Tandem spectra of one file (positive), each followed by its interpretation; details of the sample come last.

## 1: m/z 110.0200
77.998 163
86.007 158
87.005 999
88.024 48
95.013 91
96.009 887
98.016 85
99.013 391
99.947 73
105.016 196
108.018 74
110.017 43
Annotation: Probably not a sample metabolite as such: magnesium adduct ion, MgC2H7O2Na+. This scan alone may not settle the call. Observed at 860 s.

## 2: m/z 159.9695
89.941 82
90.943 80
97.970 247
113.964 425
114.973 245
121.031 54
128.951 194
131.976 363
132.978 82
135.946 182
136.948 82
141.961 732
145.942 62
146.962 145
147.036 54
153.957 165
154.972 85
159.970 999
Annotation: Likely inorganic or metal-containing ion. Observed at 872 s.

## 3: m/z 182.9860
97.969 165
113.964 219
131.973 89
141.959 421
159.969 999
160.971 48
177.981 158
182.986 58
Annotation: Likely inorganic or metal-containing ion. Observed at 869 s.

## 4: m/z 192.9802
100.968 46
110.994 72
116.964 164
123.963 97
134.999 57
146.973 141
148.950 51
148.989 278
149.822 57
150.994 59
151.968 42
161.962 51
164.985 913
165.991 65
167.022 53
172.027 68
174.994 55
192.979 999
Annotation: Tentative composition C5H5O6S+. This scan alone may not settle the call. Observed at 871 s.
Annotated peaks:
116.964 C3HO3S+ (loss of C2H4O3)
164.985 C4H5O5S+ (loss of CO)
192.979 C5H5O6S+ (precursor)

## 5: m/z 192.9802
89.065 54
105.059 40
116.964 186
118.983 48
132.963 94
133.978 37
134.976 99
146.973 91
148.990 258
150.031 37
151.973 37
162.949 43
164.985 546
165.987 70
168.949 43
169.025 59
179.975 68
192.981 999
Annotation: Tentative composition C5H5O6S+. Observed at 870 s.
Annotated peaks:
116.964 C3HO3S+ (loss of C2H4O3)
134.976 C3H3O4S+ (loss of C2H2O2)
148.990 C4H5O4S+ (loss of CO2)
164.985 C4H5O5S+ (loss of CO)
192.981 C5H5O6S+ (precursor)

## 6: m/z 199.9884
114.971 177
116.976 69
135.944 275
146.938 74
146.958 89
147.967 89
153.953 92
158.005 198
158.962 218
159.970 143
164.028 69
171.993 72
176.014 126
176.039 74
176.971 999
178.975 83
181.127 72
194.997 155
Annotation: Likely inorganic or metal-containing ion. This scan alone may not settle the call. Observed at 860 s.

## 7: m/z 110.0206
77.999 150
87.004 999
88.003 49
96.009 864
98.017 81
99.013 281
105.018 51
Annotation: Probably not a sample metabolite as such: magnesium adduct ion, MgC2H4N3O+. This scan alone may not settle the call. Observed at 859 s.

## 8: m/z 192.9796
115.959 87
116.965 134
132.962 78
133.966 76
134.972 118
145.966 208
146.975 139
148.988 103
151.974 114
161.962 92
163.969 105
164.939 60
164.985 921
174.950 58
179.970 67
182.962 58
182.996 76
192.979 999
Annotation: Neutral losses: CO to 164.985, CH2O2 to 146.975. Observed at 872 s.

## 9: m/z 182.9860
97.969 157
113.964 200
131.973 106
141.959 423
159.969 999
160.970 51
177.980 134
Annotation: Likely inorganic or metal-containing ion. Observed at 870 s.

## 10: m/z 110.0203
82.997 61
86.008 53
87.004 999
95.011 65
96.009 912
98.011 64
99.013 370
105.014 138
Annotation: Probably not a sample metabolite as such: magnesium adduct ion, MgC2H7O2Na+. This scan alone may not settle the call. Observed at 858 s.

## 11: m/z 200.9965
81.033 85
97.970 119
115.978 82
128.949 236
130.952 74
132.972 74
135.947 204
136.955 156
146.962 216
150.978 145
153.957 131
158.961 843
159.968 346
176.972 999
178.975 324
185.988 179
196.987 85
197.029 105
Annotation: Likely inorganic or metal-containing ion. Observed at 858 s.

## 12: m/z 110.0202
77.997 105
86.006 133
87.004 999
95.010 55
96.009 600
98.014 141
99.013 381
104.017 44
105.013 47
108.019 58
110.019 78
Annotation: Probably not a sample metabolite as such: magnesium adduct ion, MgC2H7O2Na+. This scan alone may not settle the call. Observed at 856 s.

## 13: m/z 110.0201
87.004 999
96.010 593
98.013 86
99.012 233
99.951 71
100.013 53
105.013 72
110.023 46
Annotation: Probably not a sample metabolite as such: magnesium adduct ion, MgC2H7O2Na+. This scan alone may not settle the call. Observed at 861 s.

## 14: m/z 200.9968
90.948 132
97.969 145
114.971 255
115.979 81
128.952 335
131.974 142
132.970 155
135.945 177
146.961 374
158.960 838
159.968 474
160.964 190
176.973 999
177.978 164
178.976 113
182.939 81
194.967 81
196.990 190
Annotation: Likely inorganic or metal-containing ion. This scan alone may not settle the call. Observed at 861 s.

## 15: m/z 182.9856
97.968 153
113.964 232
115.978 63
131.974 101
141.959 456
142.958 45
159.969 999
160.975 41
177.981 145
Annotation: Likely inorganic or metal-containing ion. Observed at 871 s.

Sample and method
Organism or sample type: Mus musculus
Instrument: maXis
Treatment: poly I:C, no Streptococcus
Material: liver
Dataset: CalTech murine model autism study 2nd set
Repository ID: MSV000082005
